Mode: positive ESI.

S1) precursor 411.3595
84.0814   598 (C5H10N+); 113.0713   163 (C5H9N2O+); 126.0222   108; 129.1019   596 (C6H13N2O+); 130.0865   999 (C6H12NO2+); 131.0894   106; 135.1153   96; 147.1131   639 (C6H15N2O2+); 159.0762   338 (C6H11N2O3+); 411.3585   784 (precursor)
Result: Probably FA 18:1 amide of lysine, C24H46N2O3, as [M+H]+. Retention 413 s.

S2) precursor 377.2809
81.0719   85; 95.0859   154 (C7H11+); 100.0761   999 (C5H10NO+); 101.0608   158 (C5H9O2+); 109.1022   111 (C8H13+); 118.0858   79 (C5H12NO2+); 133.1011   85 (C10H13+); 263.2398   75; 343.2213   140; 375.3008   378
Result: Best ion formula, uncertain: C22H37N2O3+. Retention 470 s.

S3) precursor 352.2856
81.0708   678 (C6H9+); 90.0554   999 (C3H8NO2+); 93.0698   339 (C7H9+); 95.0863   905 (C7H11+); 100.0765   405 (C5H10NO+); 109.1020   750 (C8H13+); 133.1011   503 (C10H13+); 147.1173   386 (C11H15+); 263.2363   421 (C18H31O+ (C3H7NO2 lost)); 292.2647   397 (C19H34NO+ (C2H4O2 lost))
Result: Tentatively the lipid FA 18:2 amide of alanine (C21H37NO3, [M+H]+). Retention 462 s.

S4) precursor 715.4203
301.2187   51; 323.1992   85; 369.2032   999 (C21H30NaO4+); 370.2307   631 (C27H30O+•); 371.2227   85 (C23H31O4+); 407.2918   103 (C26H40NaO2+); 408.2827   49
Result: Best ion formula, uncertain: C42H60NaO8+. Retention 448 s.

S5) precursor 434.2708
95.0870   71; 104.0532   53 (C4H10NS+); 133.0329   81 (C5H9O2S+); 133.1023   47 (C10H13+); 147.1167   61 (C11H15+); 150.0578   177 (C5H12NO2S+); 171.1139   59; 172.0405   70; 432.3191   47; 434.2701   999 (precursor)
Result: Tentatively the lipid FA 18:2 amide of methionine (C23H41NO3S, [M+Na]+). Retention 495 s.

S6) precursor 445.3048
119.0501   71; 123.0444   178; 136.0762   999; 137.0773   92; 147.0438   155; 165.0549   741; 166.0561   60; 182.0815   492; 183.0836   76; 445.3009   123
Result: Low-mass fragments fit 136.0762 C8H10NO+, 123.0444 C7H7O2+. Retention 466 s.

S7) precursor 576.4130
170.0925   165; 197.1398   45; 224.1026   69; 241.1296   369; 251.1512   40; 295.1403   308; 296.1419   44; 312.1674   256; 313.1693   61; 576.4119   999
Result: Low-mass fragments fit 170.0925 C7H12N3O2+. Ranked ion formulas (unconfirmed): C31H54N5O5+ (90% of fragment height). Retention 405 s.

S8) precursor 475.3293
109.0766   115 (C6H9N2+); 126.1024   121 (C6H12N3+); 153.0662   107 (C7H9N2O2+); 170.0923   498 (C7H12N3O2+); 180.1129   70 (C9H14N3O+); 197.1393   240 (C9H17N4O+); 224.1032   119 (C10H14N3O3+); 241.1294   903 (C10H17N4O3+); 242.1315   115; 475.3288   999 (precursor)
Result: Best ion formula, uncertain: C26H43N4O4+. Retention 359 s.
Candidates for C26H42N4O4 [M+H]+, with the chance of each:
- CCCC=CCC=CCCCCCCCC(=O)NCCC(=O)NC(Cc1cncn1C)C(=O)O (in silico) 20%
- none of these 80%

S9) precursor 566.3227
146.9782   166; 156.0761   144; 157.0790   85; 184.0734   999; 298.1519   128; 361.2756   86 (C23H37O3+); 507.2484   201 (C25H41NaO7P+ (C3H9N lost)); 563.3987   406; 564.3984   136; 566.3259   99 (precursor)
Result: Best ion formula, uncertain: C28H50NNaO7P+. Likely class: Glycerophospholipids. Retention 404 s.

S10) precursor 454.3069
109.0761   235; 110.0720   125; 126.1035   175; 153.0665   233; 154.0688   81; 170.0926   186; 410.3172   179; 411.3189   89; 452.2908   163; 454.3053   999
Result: Neutral losses: CO2 to 410.3172. Low-mass fragments fit 109.0761 C6H9N2+. Ranked ion formulas (unconfirmed): C27H40N3O3+ (79% of fragment height). Retention 381 s.

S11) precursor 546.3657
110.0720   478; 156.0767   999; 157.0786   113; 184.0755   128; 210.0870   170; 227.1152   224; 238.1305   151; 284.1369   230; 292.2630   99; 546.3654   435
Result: Low-mass fragments fit 156.0767 C6H10N3O2+. Ranked ion formulas (unconfirmed): C29H48N5O5+ (92% of fragment height). Retention 385 s.

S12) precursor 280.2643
81.0710   644; 83.0866   286 (C6H11+); 93.0710   318; 95.0859   999 (C7H11+); 105.0706   336 (C8H9+); 109.1011   640 (C8H13+); 119.0843   353; 123.1172   340 (C9H15+); 133.1015   563 (C10H13+); 147.1174   372 (C11H15+)
Result: Tentatively the lipid FA 18:2 amide (C18H33NO, [M+H]+). Retention 478 s.

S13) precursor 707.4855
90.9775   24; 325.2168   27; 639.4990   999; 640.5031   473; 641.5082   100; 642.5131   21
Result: Ranked ion formulas (unconfirmed): C46H68NaO2S+ (94% of fragment height). Retention 686 s.

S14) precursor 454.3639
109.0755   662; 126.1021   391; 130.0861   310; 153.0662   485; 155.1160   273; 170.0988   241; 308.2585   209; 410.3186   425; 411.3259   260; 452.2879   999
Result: Low-mass fragments fit 153.0662 C7H9N2O2+, 126.1021 C6H12N3+, 109.0755 C6H9N2+. Retention 380 s.

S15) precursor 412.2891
95.0858   64 (C7H11+); 102.0555   93 (C4H8NO2+); 104.0536   616 (C4H10NS+); 133.0323   842 (C5H9O2S+); 134.0349   57; 150.0584   999 (C5H12NO2S+); 151.0605   70; 318.2787   69 (C21H36NO+ (C2H6O2S lost)); 364.2844   370 (C22H38NO3+ (CH4S lost)); 365.2867   80
Result: Tentatively the lipid FA 18:2 amide of methionine (C23H41NO3S, [M+H]+). Retention 494 s.

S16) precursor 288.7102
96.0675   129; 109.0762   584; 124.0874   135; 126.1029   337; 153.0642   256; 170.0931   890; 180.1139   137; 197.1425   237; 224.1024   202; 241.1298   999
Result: No confident match or formula. Retention 405 s.

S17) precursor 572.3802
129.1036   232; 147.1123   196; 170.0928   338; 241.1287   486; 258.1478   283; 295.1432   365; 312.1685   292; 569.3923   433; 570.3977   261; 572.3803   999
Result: Low-mass fragments fit 147.1123 C6H15N2O2+. Retention 368 s.

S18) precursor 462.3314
137.0701   25 (C7H9N2O+); 152.0792   188 (C5H11N3NaO+); 153.0635   55 (C5H10N2NaO2+); 181.0581   51 (C6H10N2NaO3+); 198.0863   276; 419.3274   62 (C23H44N2NaO3+ (HNCO lost)); 445.3034   215 (C24H42N2NaO4+ (NH3 lost)); 446.3128   64 (C24H43N2NaO4+•); 462.3315   999 (precursor)
Result: Probably FA 18:1 amide of citrulline, C24H45N3O4, as [M+Na]+. Retention 450 s.

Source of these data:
Source given for the study: food metagenome
Acquired on: maXis
This injection: method: C18 reversed-phase UHPLC, maXis Impact, positive mode; material: turkey; extract: ethanol
Dataset: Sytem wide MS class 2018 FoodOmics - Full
Keywords: GFOP, MS course project, food, beverage, tomato, tea
Accession: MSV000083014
